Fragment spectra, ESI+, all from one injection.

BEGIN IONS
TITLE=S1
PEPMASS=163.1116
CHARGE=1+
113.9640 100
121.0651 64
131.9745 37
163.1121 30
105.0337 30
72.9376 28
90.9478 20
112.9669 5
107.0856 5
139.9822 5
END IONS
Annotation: Ion formula probably C11H15O+. Some main peaks are unassigned, so the spectrum may be mixed. It comes off at 6.4 min.

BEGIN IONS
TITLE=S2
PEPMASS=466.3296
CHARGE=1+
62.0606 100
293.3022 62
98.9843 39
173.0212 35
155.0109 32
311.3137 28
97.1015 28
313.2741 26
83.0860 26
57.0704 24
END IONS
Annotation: Probably LPE O-18:1, C23H48NO6P, as [M+H]+. Confidence 0.75. It comes off at 6.4 min.
Annotated peaks: 313.2741: C19H37O3+; 173.0212: C3H10O6P+; 155.0109: C3H8O5P+; 98.9843: H4O4P+; 97.1015: C7H13+; 83.0860: C6H11+; 62.0606: C2H8NO+; 57.0704: C4H9+

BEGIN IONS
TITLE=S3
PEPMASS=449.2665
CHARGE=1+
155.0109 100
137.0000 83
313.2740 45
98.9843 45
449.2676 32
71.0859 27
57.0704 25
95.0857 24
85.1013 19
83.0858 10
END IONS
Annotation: Ion formula probably C22H42O7P+. Another ion of the same compound would help confirm this. Confidence 0.58. It comes off at 6.4 min.
Annotated peaks: 449.2676: C22H42O7P+ (precursor); 313.2740: C19H37O3+; 155.0109: C3H8O5P+; 137.0000: C3H6O4P+; 98.9843: H4O4P+; 95.0857: C7H11+; 85.1013: C6H13+; 83.0858: C6H11+; 71.0859: C5H11+; 57.0704: C4H9+

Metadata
Organism or sample type: Mus musculus
MS platform: Q Exactive
Method: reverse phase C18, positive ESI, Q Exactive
Material: esophagus
Extract: methanol-water (1:1)
Title: ABX 3D Mouse Plates 1-16
MassIVE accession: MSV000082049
